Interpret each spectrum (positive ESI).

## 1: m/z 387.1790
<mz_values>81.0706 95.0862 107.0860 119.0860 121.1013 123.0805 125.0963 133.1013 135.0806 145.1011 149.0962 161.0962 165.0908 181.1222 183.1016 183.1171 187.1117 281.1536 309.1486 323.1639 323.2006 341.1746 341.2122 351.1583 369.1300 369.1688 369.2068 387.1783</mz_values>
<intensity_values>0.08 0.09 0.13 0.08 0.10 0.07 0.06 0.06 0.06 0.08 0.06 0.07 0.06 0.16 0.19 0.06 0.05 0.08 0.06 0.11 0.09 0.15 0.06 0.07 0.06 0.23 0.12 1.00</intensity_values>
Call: Neutral losses: H2O to 369.1688, 2 H2O to 351.1583, CH2O2 to 341.1746, CH2O2 + H2O to 323.1639. Fragments with one fitting formula: 149.0962 C10H13O+, 125.0963 C8H13O+, 123.0805 C8H11O+, 121.1013 C9H13+, 119.0860 C9H11+, 107.0860 C8H11+, 95.0862 C7H11+. Formula: undetermined. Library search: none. Eluted at 439 s.

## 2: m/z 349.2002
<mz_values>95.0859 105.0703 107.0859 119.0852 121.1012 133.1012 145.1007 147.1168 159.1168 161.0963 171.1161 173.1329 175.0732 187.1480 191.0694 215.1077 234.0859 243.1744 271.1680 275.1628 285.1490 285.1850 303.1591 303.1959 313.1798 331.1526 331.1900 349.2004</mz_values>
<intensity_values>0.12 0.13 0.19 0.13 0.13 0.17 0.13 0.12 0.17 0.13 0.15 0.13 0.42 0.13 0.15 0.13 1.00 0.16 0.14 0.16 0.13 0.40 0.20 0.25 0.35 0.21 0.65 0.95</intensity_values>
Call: Likely formula C20H28O5 ([M+H]+, ion C20H29O5+). Confidence 0.77. Eluted at 457 s.
Peaks: m/z 349.2004 C20H29O5+ precursor; m/z 331.1900 C20H27O4+; m/z 313.1798 C20H25O3+; m/z 303.1959 C19H27O3+; m/z 303.1591 C18H23O4+; m/z 285.1850 C19H25O2+; m/z 285.1490 C18H21O3+; m/z 243.1744 C17H23O+; m/z 215.1077 C14H15O2+; m/z 187.1480 C14H19+; m/z 173.1329 C13H17+; m/z 171.1161 C13H15+; m/z 161.0963 C11H13O+; m/z 159.1168 C12H15+; m/z 147.1168 C11H15+; m/z 121.1012 C9H13+; m/z 119.0852 C9H11+; m/z 107.0859 C8H11+; m/z 105.0703 C8H9+; m/z 95.0859 C7H11+

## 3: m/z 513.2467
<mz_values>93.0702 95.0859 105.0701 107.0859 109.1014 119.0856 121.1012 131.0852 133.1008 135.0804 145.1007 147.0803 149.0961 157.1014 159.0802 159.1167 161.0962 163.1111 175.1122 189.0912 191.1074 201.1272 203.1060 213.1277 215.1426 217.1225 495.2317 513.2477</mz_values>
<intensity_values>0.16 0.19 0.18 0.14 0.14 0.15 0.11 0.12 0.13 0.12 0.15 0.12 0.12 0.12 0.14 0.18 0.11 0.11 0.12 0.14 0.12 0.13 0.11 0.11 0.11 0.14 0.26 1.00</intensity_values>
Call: Ion formula probably C29H37O8+. This scan alone may not settle the call. Confidence 0.81. Eluted at 460 s.
Peaks: m/z 513.2477 C29H37O8+ precursor; m/z 217.1225 C14H17O2+; m/z 215.1426 C15H19O+; m/z 213.1277 C15H17O+; m/z 203.1060 C13H15O2+; m/z 201.1272 C14H17O+; m/z 191.1074 C12H15O2+; m/z 189.0912 C12H13O2+; m/z 175.1122 C12H15O+; m/z 163.1111 C11H15O+; m/z 161.0962 C11H13O+; m/z 159.1167 C12H15+; m/z 159.0802 C11H11O+; m/z 157.1014 C12H13+; m/z 149.0961 C10H13O+; m/z 147.0803 C10H11O+; m/z 131.0852 C10H11+; m/z 121.1012 C9H13+; m/z 119.0856 C9H11+; m/z 109.1014 C8H13+; m/z 107.0859 C8H11+; m/z 105.0701 C8H9+; m/z 95.0859 C7H11+; m/z 93.0702 C7H9+

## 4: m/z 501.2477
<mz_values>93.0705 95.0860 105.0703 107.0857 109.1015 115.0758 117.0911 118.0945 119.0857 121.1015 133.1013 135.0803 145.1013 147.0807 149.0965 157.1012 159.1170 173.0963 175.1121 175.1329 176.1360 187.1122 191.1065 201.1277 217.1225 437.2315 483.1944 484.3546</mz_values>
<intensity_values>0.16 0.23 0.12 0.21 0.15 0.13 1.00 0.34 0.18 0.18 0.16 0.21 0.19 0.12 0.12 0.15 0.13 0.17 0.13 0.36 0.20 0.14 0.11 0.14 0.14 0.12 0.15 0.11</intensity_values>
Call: Likely formula C28H36O8 ([M+H]+, ion C28H37O8+). Confidence 0.84. Eluted at 455 s.
Peaks: m/z 217.1225 C14H17O2+; m/z 201.1277 C14H17O+; m/z 191.1065 C12H15O2+; m/z 187.1122 C13H15O+; m/z 175.1329 C9H19O3+; m/z 175.1121 C12H15O+; m/z 173.0963 C12H13O+; m/z 159.1170 C12H15+; m/z 157.1012 C12H13+; m/z 149.0965 C10H13O+; m/z 147.0807 C10H11O+; m/z 121.1015 C9H13+; m/z 119.0857 C9H11+; m/z 117.0911 C6H13O2+; m/z 115.0758 C6H11O2+; m/z 109.1015 C8H13+; m/z 107.0857 C8H11+; m/z 105.0703 C8H9+; m/z 95.0860 C7H11+; m/z 93.0705 C7H9+

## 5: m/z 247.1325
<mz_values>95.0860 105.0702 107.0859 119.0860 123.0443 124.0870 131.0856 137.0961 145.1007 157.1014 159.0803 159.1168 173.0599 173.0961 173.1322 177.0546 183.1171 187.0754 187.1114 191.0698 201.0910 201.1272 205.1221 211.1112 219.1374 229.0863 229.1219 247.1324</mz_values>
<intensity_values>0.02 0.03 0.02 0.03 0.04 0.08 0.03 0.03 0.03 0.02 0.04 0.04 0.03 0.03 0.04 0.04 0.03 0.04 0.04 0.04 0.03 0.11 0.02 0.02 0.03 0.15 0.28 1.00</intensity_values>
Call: Likely formula C15H18O3 ([M+H]+, ion C15H19O3+). Confidence 0.72. Eluted at 456 s.
Peaks: m/z 247.1324 C15H19O3+ precursor; m/z 229.1219 C15H17O2+; m/z 219.1374 C14H19O2+; m/z 211.1112 C15H15O+; m/z 205.1221 C13H17O2+; m/z 201.1272 C14H17O+; m/z 201.0910 C13H13O2+; m/z 191.0698 C11H11O3+; m/z 187.1114 C13H15O+; m/z 187.0754 C12H11O2+; m/z 183.1171 C14H15+; m/z 177.0546 C10H9O3+; m/z 173.1322 C13H17+; m/z 173.0961 C12H13O+; m/z 173.0599 C11H9O2+; m/z 159.1168 C12H15+; m/z 159.0803 C11H11O+; m/z 157.1014 C12H13+; m/z 137.0961 C9H13O+; m/z 131.0856 C10H11+; m/z 123.0443 C7H7O2+; m/z 119.0860 C9H11+; m/z 107.0859 C8H11+; m/z 105.0702 C8H9+; m/z 95.0860 C7H11+

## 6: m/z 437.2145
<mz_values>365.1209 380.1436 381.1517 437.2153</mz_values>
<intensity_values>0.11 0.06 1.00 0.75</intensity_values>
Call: Likely formula C21H34O8 ([M+Na]+, ion C21H34NaO8+). This ion alone may not settle the call. Confidence 0.76. Eluted at 451 s.
Peaks: m/z 437.2153 C21H34NaO8+ precursor; m/z 381.1517 C17H26NaO8+; m/z 365.1209 C16H22NaO8+

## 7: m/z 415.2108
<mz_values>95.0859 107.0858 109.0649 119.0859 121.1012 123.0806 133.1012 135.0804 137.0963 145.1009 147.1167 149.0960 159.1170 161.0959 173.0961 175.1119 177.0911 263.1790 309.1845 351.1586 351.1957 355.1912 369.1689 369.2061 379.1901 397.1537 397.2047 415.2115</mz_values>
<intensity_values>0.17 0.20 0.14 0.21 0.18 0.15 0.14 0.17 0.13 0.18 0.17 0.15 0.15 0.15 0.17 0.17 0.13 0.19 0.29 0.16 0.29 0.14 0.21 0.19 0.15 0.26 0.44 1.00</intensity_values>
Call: Likely formula C24H30O6 ([M+H]+, ion C24H31O6+). Confidence 0.89. Eluted at 438 s.
Peaks: m/z 415.2115 C24H31O6+ precursor; m/z 379.1901 C24H27O4+; m/z 369.2061 C23H29O4+; m/z 355.1912 C22H27O4+; m/z 351.1957 C23H27O3+; m/z 351.1586 C22H23O4+; m/z 309.1845 C21H25O2+; m/z 263.1790 C20H23+; m/z 177.0911 C11H13O2+; m/z 175.1119 C12H15O+; m/z 173.0961 C12H13O+; m/z 161.0959 C11H13O+; m/z 159.1170 C12H15+; m/z 149.0960 C10H13O+; m/z 147.1167 C11H15+; m/z 137.0963 C9H13O+; m/z 123.0806 C8H11O+; m/z 121.1012 C9H13+; m/z 119.0859 C9H11+; m/z 109.0649 C7H9O+; m/z 107.0858 C8H11+; m/z 95.0859 C7H11+

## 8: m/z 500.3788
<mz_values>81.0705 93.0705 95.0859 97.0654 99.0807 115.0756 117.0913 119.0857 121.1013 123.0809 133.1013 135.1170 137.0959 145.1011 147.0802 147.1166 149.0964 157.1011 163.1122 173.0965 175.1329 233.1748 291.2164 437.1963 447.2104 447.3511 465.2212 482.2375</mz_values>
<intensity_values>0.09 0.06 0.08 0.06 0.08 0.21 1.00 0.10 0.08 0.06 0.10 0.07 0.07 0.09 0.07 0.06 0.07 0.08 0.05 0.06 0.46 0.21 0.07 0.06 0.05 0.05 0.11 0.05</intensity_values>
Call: Likely PPG (8), CC(O)COC(C)COC(C)COC(C)COC(C)COC(C)COC(C)COC(C)CO or a close isomer (C24H50O9, [M+NH4]+). Class: Organooxygen compounds. Confidence 0.78. Eluted at 462 s.
Chance of each structure for C24H50O9 [M+NH4]+: PPG (8), CC(O)COC(C)COC(C)COC(C)COC(C)COC(C)COC(C)COC(C)CO 0.21; other 0.79
Peaks: m/z 233.1748 C12H25O4+; m/z 175.1329 C9H19O3+; m/z 173.0965 C12H13O+; m/z 163.1122 C11H15O+; m/z 157.1011 C12H13+; m/z 149.0964 C10H13O+; m/z 147.1166 C11H15+; m/z 147.0802 C10H11O+; m/z 137.0959 C9H13O+; m/z 135.1170 C10H15+; m/z 123.0809 C8H11O+; m/z 121.1013 C9H13+; m/z 119.0857 C9H11+; m/z 117.0913 C6H13O2+; m/z 115.0756 C6H11O2+; m/z 99.0807 C6H11O+; m/z 97.0654 C6H9O+; m/z 95.0859 C7H11+; m/z 93.0705 C7H9+; m/z 81.0705 C6H9+

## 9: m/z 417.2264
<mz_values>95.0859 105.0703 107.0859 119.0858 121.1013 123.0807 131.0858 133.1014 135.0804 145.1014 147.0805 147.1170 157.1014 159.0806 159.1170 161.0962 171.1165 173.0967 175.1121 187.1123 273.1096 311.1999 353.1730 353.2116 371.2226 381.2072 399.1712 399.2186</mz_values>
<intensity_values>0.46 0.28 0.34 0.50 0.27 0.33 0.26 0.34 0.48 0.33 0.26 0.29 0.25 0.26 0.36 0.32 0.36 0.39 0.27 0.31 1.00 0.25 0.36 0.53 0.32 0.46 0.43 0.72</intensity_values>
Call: Likely formula C24H32O6 ([M+H]+, ion C24H33O6+). Confidence 0.84. Eluted at 461 s.
Chance of each structure for C24H32O6 [M+H]+: Asperterpene F, C=C1CC2C3(C)CCC(=O)C(C)(C)C3C(=O)C(O)C2(C)C2C(=O)OC(C)C(=O)C12C 0.13; Atranone C, CC1=CCC2=C(C(C)C)CC(=O)OC2(C)CCC(C)=C2OC(=O)C3C2C1OC3(C)O 0.04; other 0.83
Peaks: m/z 381.2072 C24H29O4+; m/z 371.2226 C23H31O4+; m/z 353.2116 C23H29O3+; m/z 187.1123 C13H15O+; m/z 175.1121 C12H15O+; m/z 173.0967 C12H13O+; m/z 171.1165 C13H15+; m/z 161.0962 C11H13O+; m/z 159.1170 C12H15+; m/z 159.0806 C11H11O+; m/z 157.1014 C12H13+; m/z 147.1170 C11H15+; m/z 147.0805 C10H11O+; m/z 131.0858 C10H11+; m/z 123.0807 C8H11O+; m/z 121.1013 C9H13+; m/z 119.0858 C9H11+; m/z 107.0859 C8H11+; m/z 105.0703 C8H9+; m/z 95.0859 C7H11+

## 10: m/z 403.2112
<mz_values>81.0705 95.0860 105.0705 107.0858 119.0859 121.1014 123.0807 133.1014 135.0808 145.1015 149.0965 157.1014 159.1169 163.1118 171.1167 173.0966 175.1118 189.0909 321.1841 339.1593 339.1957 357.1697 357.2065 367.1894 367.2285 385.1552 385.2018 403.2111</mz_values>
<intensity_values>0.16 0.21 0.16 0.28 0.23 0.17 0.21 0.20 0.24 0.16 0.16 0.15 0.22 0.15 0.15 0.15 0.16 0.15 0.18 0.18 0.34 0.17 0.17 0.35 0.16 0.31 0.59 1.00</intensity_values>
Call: Likely formula C23H30O6 ([M+H]+, ion C23H31O6+). Confidence 0.72. Eluted at 462 s.
Chance of each structure for C23H30O6 [M+H]+: CC12CCC3C(CCC4(O)CC(=O)CCC34C=O)C1(O)CCC2C1=CC(=O)OC1 0.19; CC1(C)C(=O)C(O)CC2C1=CC(O)C1C2(C)C(=O)CC2(C)C(C=O)C(=O)CC12C (in silico) 0.03; other 0.78
Peaks: m/z 403.2111 C23H31O6+ precursor; m/z 385.2018 C23H29O5+; m/z 357.2065 C22H29O4+; m/z 357.1697 C21H25O5+; m/z 339.1957 C22H27O3+; m/z 339.1593 C21H23O4+; m/z 189.0909 C12H13O2+; m/z 175.1118 C12H15O+; m/z 173.0966 C12H13O+; m/z 171.1167 C13H15+; m/z 163.1118 C11H15O+; m/z 159.1169 C12H15+; m/z 157.1014 C12H13+; m/z 149.0965 C10H13O+; m/z 123.0807 C8H11O+; m/z 121.1014 C9H13+; m/z 119.0859 C9H11+; m/z 107.0858 C8H11+; m/z 105.0705 C8H9+; m/z 95.0860 C7H11+; m/z 81.0705 C6H9+

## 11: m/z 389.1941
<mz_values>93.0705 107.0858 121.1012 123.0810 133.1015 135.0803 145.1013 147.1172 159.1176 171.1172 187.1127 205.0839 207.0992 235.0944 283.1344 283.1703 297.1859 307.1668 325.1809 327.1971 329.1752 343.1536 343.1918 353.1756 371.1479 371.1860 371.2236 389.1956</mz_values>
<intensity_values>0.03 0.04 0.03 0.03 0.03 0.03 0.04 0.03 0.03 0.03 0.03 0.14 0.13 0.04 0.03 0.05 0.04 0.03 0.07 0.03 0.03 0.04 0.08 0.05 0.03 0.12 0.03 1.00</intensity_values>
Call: Likely formula C22H28O6 ([M+H]+, ion C22H29O6+). This scan alone may not settle the call. Confidence 0.72. Eluted at 433 s.
Chance of each structure for C22H28O6 [M+H]+: Quassin, COC1=CC(C)C2CC3OC(=O)CC4C(C)=C(OC)C(=O)C(C2(C)C1=O)C34C 0.13; COC1=CC(C)C2CC3OC(=O)C=C4C(C)C5OCOC5C(C43C)C2(C)C1=O 0.05; CC(C)C1(C)CC2OC23C2(C)CCC4=C(COC4=O)C2CC2OC23C1(O)C=O 0.03; other 0.79
Peaks: m/z 389.1956 C22H29O6+ precursor; m/z 371.1860 C22H27O5+; m/z 353.1756 C22H25O4+; m/z 343.1918 C21H27O4+; m/z 343.1536 C20H23O5+; m/z 329.1752 C20H25O4+; m/z 325.1809 C21H25O3+; m/z 297.1859 C20H25O2+; m/z 283.1703 C19H23O2+; m/z 187.1127 C13H15O+; m/z 171.1172 C13H15+; m/z 159.1176 C12H15+; m/z 147.1172 C11H15+; m/z 123.0810 C8H11O+; m/z 121.1012 C9H13+; m/z 107.0858 C8H11+; m/z 93.0705 C7H9+

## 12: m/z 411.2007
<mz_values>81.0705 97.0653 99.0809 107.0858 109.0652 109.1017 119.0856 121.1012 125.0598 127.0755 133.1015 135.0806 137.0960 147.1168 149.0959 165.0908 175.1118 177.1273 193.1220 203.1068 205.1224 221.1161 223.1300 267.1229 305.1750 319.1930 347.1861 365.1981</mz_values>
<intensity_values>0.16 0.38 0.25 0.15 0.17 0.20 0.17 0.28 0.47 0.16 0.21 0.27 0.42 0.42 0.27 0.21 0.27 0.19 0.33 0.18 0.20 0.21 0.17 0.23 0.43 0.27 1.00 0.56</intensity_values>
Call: Ion formula probably C21H31O8+. Confidence 0.82. Eluted at 431 s.
Peaks: m/z 347.1861 C20H27O5+; m/z 305.1750 C18H25O4+; m/z 267.1229 C14H19O5+; m/z 205.1224 C13H17O2+; m/z 203.1068 C13H15O2+; m/z 193.1220 C12H17O2+; m/z 177.1273 C12H17O+; m/z 175.1118 C12H15O+; m/z 165.0908 C10H13O2+; m/z 149.0959 C10H13O+; m/z 147.1168 C11H15+; m/z 137.0960 C9H13O+; m/z 127.0755 C7H11O2+; m/z 125.0598 C7H9O2+; m/z 121.1012 C9H13+; m/z 119.0856 C9H11+; m/z 109.1017 C8H13+; m/z 109.0652 C7H9O+; m/z 107.0858 C8H11+; m/z 99.0809 C6H11O+; m/z 97.0653 C6H9O+; m/z 81.0705 C6H9+

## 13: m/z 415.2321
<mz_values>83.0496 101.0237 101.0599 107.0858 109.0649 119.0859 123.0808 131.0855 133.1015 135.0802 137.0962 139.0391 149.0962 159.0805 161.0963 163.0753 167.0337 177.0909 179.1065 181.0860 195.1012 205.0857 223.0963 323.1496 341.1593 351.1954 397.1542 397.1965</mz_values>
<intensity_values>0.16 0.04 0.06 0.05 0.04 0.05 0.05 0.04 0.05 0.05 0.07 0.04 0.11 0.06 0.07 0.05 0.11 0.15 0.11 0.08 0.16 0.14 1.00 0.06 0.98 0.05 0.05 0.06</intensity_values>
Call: Likely formula C21H34O8 ([M+H]+, ion C21H35O8+). Confidence 0.84. Eluted at 453 s.
Peaks: m/z 341.1593 C17H25O7+; m/z 223.0963 C12H15O4+; m/z 205.0857 C12H13O3+; m/z 195.1012 C11H15O3+; m/z 181.0860 C10H13O3+; m/z 179.1065 C11H15O2+; m/z 177.0909 C11H13O2+; m/z 167.0337 C8H7O4+; m/z 163.0753 C10H11O2+; m/z 161.0963 C11H13O+; m/z 159.0805 C11H11O+; m/z 149.0962 C10H13O+; m/z 139.0391 C7H7O3+; m/z 137.0962 C9H13O+; m/z 131.0855 C10H11+; m/z 123.0808 C8H11O+; m/z 119.0859 C9H11+; m/z 109.0649 C7H9O+; m/z 107.0858 C8H11+; m/z 101.0599 C5H9O2+; m/z 101.0237 C4H5O3+; m/z 83.0496 C5H7O+

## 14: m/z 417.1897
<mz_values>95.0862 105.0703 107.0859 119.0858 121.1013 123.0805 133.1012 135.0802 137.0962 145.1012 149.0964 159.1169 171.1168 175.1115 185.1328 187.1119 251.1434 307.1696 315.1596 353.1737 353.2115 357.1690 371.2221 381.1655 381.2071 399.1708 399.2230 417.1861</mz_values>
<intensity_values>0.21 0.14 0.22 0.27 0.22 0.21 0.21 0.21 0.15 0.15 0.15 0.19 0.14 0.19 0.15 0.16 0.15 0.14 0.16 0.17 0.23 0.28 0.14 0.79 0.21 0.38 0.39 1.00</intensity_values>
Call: Neutral losses: C2H4O2 to 357.1690, CH2O2 + H2O to 353.1737. Fragments with one fitting formula: 171.1168 C13H15+, 159.1169 C12H15+, 149.0964 C10H13O+, 137.0962 C9H13O+, 123.0805 C8H11O+, 121.1013 C9H13+, 119.0858 C9H11+, 107.0859 C8H11+, 105.0703 C8H9+, 95.0862 C7H11+. Formula: undetermined. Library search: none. Eluted at 450 s.

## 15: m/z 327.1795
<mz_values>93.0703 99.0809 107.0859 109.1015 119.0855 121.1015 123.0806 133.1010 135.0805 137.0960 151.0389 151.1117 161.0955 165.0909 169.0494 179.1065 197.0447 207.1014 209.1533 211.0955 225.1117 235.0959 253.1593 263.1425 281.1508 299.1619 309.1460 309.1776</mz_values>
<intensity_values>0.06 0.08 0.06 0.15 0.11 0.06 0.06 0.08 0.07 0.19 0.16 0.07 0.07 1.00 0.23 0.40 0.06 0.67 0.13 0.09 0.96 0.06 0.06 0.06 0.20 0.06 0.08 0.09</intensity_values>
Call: Likely formula C17H26O6 ([M+H]+, ion C17H27O6+). Confidence 0.84. Eluted at 454 s.
Peaks: m/z 225.1117 C12H17O4+; m/z 209.1533 C13H21O2+; m/z 207.1014 C12H15O3+; m/z 197.0447 C9H9O5+; m/z 179.1065 C11H15O2+; m/z 169.0494 C8H9O4+; m/z 165.0909 C10H13O2+; m/z 161.0955 C11H13O+; m/z 151.1117 C10H15O+; m/z 151.0389 C8H7O3+; m/z 137.0960 C9H13O+; m/z 123.0806 C8H11O+; m/z 121.1015 C9H13+; m/z 119.0855 C9H11+; m/z 109.1015 C8H13+; m/z 107.0859 C8H11+; m/z 99.0809 C6H11O+; m/z 93.0703 C7H9+

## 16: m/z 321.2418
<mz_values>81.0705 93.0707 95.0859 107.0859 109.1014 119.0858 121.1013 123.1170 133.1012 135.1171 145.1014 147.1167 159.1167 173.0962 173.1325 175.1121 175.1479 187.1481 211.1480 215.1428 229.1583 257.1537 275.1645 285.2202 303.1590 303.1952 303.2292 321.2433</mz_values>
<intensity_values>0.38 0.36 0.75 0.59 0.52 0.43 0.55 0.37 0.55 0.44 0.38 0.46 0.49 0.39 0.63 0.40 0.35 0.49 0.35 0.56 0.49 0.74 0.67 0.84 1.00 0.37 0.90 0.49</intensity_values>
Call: Composition C20H33O3+; not identified further. Confidence 1.00. Eluted at 440 s.
Peaks: m/z 321.2433 C20H33O3+ precursor; m/z 187.1481 C14H19+; m/z 175.1479 C13H19+; m/z 175.1121 C12H15O+; m/z 173.1325 C13H17+; m/z 173.0962 C12H13O+; m/z 159.1167 C12H15+; m/z 147.1167 C11H15+; m/z 135.1171 C10H15+; m/z 123.1170 C9H15+; m/z 121.1013 C9H13+; m/z 119.0858 C9H11+; m/z 109.1014 C8H13+; m/z 107.0859 C8H11+; m/z 95.0859 C7H11+; m/z 93.0707 C7H9+; m/z 81.0705 C6H9+

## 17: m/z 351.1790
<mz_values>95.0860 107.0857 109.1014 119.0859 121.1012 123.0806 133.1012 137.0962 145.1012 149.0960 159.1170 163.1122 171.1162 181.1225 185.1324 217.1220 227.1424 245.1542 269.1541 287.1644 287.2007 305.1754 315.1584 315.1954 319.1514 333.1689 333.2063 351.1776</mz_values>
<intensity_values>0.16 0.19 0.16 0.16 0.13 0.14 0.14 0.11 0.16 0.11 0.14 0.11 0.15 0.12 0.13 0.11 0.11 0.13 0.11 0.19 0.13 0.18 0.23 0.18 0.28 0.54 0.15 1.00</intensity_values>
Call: Neutral losses: H2O to 333.1689, 2 H2O to 315.1584, CH2O2 to 305.1754, CH2O2 + H2O to 287.1644. Fragments with one fitting formula: 163.1122 C11H15O+, 159.1170 C12H15+, 149.0960 C10H13O+, 137.0962 C9H13O+, 123.0806 C8H11O+, 121.1012 C9H13+, 119.0859 C9H11+, 109.1014 C8H13+, 107.0857 C8H11+, 95.0860 C7H11+. Formula: undetermined. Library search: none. Eluted at 445 s.

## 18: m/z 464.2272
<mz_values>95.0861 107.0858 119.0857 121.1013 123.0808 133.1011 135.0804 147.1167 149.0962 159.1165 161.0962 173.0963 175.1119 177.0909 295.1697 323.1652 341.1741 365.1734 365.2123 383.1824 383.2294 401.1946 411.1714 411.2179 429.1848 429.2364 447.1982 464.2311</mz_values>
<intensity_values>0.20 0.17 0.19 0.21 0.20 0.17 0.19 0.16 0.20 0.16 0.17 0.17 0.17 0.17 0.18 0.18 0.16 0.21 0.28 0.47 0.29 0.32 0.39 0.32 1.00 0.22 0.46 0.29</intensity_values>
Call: Likely formula C24H30O8 ([M+NH4]+, ion C24H34NO8+). Confidence 0.76. Eluted at 428 s.
Peaks: m/z 464.2311 C24H34NO8+ precursor; m/z 323.1652 C21H23O3+; m/z 295.1697 C20H23O2+; m/z 177.0909 C11H13O2+; m/z 175.1119 C12H15O+; m/z 173.0963 C12H13O+; m/z 161.0962 C11H13O+; m/z 159.1165 C12H15+; m/z 149.0962 C10H13O+; m/z 147.1167 C11H15+; m/z 123.0808 C8H11O+; m/z 121.1013 C9H13+; m/z 119.0857 C9H11+; m/z 107.0858 C8H11+; m/z 95.0861 C7H11+

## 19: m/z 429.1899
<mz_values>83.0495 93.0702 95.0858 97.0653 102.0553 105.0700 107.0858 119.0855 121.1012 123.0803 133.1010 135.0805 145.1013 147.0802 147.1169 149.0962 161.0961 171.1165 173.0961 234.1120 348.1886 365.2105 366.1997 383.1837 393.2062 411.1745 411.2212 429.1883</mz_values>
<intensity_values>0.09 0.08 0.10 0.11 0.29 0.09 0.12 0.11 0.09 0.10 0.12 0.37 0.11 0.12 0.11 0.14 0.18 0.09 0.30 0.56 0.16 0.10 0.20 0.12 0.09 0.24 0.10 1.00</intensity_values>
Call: Fragments with one fitting formula: 149.0962 C10H13O+, 147.1169 C11H15+, 147.0802 C10H11O+, 123.0803 C8H11O+, 121.1012 C9H13+, 119.0855 C9H11+, 107.0858 C8H11+, 105.0700 C8H9+, 102.0553 C4H8NO2+, 97.0653 C6H9O+, 95.0858 C7H11+, 93.0702 C7H9+, 83.0495 C5H7O+. Formula: undetermined. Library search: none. Eluted at 428 s.

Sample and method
Source given for the study: environmental samples
MS platform: Q Exactive
Preparation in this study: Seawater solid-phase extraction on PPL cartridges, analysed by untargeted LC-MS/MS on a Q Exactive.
Extract: PPL solid-phase extraction
Material: coastal sea water DOM
Data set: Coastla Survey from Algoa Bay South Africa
